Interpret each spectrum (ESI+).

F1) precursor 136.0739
87.9468:3
94.0589:11
97.0656:27 C6H9O+ (loss of H2NNa)
123.9370:3
136.0740:100 C6H11NNaO+ precursor
Interpretation: Best ion formula, uncertain: C6H11NNaO+. This ion alone may not settle the call. Observed at 3.9 min.

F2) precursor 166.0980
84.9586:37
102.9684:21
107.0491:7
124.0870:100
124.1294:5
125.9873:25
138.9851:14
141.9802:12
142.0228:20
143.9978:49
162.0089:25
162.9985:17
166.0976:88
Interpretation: Best ion formula, uncertain: C8H12N3O+. A better scan would help confirm this. Observed at 5.8 min.

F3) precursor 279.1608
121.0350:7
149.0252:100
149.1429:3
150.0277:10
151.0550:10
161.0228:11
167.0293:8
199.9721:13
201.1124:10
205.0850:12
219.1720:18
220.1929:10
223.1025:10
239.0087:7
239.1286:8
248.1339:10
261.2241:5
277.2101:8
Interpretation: Likely formula C16H22O4 ([M+H]+, ion C16H23O4+). Much of the strong signal is not assigned to this ion. Observed at 6.4 min.

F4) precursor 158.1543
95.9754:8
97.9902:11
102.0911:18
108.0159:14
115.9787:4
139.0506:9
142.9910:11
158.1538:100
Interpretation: Likely formula C9H19NO ([M+H]+, ion C9H20NO+). Observed at 4.5 min.

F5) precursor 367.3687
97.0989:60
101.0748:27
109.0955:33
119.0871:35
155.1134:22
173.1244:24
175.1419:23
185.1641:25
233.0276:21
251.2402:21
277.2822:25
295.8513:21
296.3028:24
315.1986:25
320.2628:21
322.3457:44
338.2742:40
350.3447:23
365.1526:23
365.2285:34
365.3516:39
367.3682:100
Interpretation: Precursor loses CH3NO to 322.3457. By mass alone: 119.0871 C9H11+. No confident formula. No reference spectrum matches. Observed at 8.4 min.

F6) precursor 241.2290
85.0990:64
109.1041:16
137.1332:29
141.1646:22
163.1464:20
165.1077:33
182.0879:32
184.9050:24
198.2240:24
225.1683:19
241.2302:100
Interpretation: Precursor loses HNCO to 198.2240. By mass alone: 141.1646 C10H21+, 137.1332 C10H17+. No confident formula. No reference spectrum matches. Observed at 8.0 min.

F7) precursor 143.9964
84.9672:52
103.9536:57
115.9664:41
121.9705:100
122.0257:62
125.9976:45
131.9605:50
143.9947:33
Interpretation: Likely inorganic or metal-containing ion. A better scan would help confirm this. Observed at 6.3 min.

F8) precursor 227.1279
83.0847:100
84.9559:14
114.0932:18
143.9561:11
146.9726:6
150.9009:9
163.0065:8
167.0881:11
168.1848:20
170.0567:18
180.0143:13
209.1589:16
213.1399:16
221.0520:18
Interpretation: Best ion formula, uncertain: C12H19O4+. This ion alone may not settle the call. Observed at 5.2 min.

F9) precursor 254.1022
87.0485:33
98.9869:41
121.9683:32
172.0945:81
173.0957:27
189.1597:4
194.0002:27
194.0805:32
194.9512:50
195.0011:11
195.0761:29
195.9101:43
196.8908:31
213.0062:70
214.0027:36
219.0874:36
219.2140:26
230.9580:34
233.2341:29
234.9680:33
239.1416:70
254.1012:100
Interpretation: Best ion formula, uncertain: C10H17NNaO5+. This ion alone may not settle the call. Much of the strong signal is not assigned to this ion. Observed at 1.8 min.

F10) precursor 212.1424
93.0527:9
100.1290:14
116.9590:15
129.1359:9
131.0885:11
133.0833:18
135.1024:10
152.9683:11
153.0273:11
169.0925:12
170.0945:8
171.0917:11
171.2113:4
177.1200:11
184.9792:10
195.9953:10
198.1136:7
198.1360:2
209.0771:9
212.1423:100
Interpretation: Best ion formula, uncertain: C15H18N+. A better scan would help confirm this. Much of the strong signal is not assigned to this ion. Observed at 6.7 min.

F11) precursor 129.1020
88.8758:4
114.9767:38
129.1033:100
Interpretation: Best ion formula, uncertain: C6H13N2O+. A better scan would help confirm this. Observed at 7.4 min.

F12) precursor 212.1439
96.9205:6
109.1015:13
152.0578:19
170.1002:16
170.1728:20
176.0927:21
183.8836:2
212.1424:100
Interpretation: Best ion formula, uncertain: C15H18N+. Observed at 7.1 min.

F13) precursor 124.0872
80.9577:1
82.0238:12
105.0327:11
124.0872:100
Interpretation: Composition C6H10N3+; not identified further. A better scan would help confirm this. Observed at 6.3 min.

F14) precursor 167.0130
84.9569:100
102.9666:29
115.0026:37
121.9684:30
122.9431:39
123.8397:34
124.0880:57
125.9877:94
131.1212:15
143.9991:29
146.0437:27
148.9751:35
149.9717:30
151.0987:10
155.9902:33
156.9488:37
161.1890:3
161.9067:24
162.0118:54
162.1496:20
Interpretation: No confident formula. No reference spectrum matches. Observed at 3.9 min.

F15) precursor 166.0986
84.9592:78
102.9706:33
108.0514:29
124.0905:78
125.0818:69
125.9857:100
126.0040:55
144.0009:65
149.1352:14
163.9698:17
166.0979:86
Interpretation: Best ion formula, uncertain: C8H12N3O+. A better scan would help confirm this. Much of the strong signal is not assigned to this ion. Observed at 5.4 min.

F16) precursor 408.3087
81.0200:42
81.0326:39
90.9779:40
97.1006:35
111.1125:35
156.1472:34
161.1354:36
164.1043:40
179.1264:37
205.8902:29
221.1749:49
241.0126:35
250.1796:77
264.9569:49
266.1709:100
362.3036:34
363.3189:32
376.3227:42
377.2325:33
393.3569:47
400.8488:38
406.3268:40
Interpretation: Best ion formula, uncertain: C24H42NO4+. A better scan would help confirm this. Much of the strong signal is not assigned to this ion. Observed at 7.7 min.

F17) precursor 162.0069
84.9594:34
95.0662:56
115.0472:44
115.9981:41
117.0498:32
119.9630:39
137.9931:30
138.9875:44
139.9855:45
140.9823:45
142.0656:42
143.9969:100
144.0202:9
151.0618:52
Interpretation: Precursor loses H2O to 143.9969. No confident formula. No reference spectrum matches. Observed at 5.0 min.

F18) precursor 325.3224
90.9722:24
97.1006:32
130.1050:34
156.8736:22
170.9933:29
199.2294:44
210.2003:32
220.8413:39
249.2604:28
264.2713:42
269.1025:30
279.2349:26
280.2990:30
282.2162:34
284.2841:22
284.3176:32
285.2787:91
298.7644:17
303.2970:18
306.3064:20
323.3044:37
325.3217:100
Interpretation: Precursor loses CH3NO to 280.2990. By mass alone: 97.1006 C7H13+. No confident formula. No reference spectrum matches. Observed at 7.8 min.

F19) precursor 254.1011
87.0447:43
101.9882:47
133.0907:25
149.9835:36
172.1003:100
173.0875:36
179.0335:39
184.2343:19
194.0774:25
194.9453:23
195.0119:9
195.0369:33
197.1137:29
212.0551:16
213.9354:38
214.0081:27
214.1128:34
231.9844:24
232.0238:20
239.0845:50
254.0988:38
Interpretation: Precursor loses C3H6 to 212.0551. By mass alone: 87.0447 C4H7O2+. No confident formula. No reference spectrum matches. Observed at 5.0 min.

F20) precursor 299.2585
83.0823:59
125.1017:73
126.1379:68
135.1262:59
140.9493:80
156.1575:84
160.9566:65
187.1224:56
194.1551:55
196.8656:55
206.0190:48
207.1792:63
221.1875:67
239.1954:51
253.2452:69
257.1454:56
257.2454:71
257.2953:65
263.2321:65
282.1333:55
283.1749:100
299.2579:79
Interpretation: Composition C18H35O3+; not identified further. A better scan would help confirm this. Much of the strong signal is not assigned to this ion. Observed at 6.9 min.

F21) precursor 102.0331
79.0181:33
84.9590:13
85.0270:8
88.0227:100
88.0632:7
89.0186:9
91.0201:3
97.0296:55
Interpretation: No confident formula. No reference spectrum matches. Observed at 1.7 min.

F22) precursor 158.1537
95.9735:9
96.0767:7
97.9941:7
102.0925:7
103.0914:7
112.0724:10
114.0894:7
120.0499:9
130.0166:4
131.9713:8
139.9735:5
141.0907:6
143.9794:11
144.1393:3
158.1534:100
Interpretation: Best ion formula, uncertain: C9H20NO+. A better scan would help confirm this. Observed at 4.5 min.

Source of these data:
MS platform: maXis
Run type: blank
Method: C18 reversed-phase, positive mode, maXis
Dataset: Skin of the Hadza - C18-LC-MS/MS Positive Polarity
Keywords: food, honey, plants, environment
